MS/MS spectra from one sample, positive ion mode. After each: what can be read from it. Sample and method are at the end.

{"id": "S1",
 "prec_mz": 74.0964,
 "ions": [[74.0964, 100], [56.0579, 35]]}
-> Ion formula C4H12N+; adduct and structure open. It comes off at 352 s.

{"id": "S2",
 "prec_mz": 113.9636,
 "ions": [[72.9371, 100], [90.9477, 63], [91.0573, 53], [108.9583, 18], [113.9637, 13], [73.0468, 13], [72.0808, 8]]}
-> Probably not a sample metabolite as such: iron adduct ion, FeC2H4NO+. (p = 0.97). It comes off at 353 s.

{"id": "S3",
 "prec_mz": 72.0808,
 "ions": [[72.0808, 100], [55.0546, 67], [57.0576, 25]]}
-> Ion formula C4H10N+; adduct and structure open. May be an in-source fragment. (p = 1.00). It comes off at 354 s.
Annotated peaks: 55.0546 = C4H7+ loss of NH3 | 72.0808 = C4H10N+ (precursor)

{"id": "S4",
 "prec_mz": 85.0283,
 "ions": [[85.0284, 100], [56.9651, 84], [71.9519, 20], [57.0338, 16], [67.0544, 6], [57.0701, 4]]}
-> Ion C4H5O2+, likely [M+H]+ of C4H4O2; structure open. It comes off at 354 s.

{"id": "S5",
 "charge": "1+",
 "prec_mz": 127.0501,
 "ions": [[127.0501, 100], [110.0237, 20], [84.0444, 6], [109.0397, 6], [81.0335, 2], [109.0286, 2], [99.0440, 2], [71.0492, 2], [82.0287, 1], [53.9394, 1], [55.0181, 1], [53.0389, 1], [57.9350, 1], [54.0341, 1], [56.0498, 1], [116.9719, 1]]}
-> [M+H]+ of C5H6N2O2, probably Thymine, Cc1cnc(O)nc1O. Likely class: Diazines. (p = 0.89). It comes off at 354 s.
Ranked candidates for C5H6N2O2 [M+H]+: Thymine, Cc1cnc(O)nc1O (89%) | something else (11%)
Annotated peaks: 53.0389 = C4H5+ loss of CH2N2O2 | 54.0341 = C3H4N+ loss of C2H3NO2 | 55.0181 = C3H3O+ loss of C2H4N2O | 56.0498 = C3H6N+ loss of C2HNO2 | 71.0492 = C4H7O+ loss of CN2O | 82.0287 = C4H4NO+ loss of CH3NO | 84.0444 = C4H6NO+ loss of HNCO | 109.0397 = C5H5N2O+ loss of H2O | 110.0237 = C5H4NO2+ loss of NH3 | 127.0501 = C5H7N2O2+ (precursor)

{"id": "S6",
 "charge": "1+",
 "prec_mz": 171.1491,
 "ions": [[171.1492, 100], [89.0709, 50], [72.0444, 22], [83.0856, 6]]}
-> Ion C9H19N2O+, likely [M+H]+ of C9H18N2O; structure open. (p = 0.90). It comes off at 355 s.
Ranked candidates for C9H18N2O [M+H]+: 3-Cyclohexyl-1,1-dimethylurea, CN(C)C(=O)NC1CCCCC1 (28%) | something else (72%)
Annotated peaks: 72.0444 = C3H6NO+ loss of C6H13N | 83.0856 = C6H11+ loss of C3H8N2O | 89.0709 = C3H9N2O+ loss of C6H10 | 171.1492 = C9H19N2O+ (precursor)

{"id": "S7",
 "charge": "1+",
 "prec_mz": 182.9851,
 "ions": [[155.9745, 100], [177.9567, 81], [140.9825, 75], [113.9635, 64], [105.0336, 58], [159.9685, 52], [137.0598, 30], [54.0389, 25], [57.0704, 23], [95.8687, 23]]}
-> Likely inorganic or metal-containing ion. (p = 0.65). It comes off at 355 s.

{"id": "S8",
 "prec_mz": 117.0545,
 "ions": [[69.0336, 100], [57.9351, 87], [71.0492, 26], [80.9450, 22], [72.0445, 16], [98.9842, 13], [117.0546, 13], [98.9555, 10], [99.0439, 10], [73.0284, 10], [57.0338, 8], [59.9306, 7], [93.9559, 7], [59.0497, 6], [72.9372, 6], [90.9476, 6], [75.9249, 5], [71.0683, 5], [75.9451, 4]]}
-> Ion C5H9O3+, likely [M+H]+ of C5H8O3; structure open. It comes off at 356 s.

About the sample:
Organism or sample type: Homo sapiens
Treatment: vegan diet
Method: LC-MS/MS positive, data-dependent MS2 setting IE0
Extract: lyophilized
Material: stool
Dataset: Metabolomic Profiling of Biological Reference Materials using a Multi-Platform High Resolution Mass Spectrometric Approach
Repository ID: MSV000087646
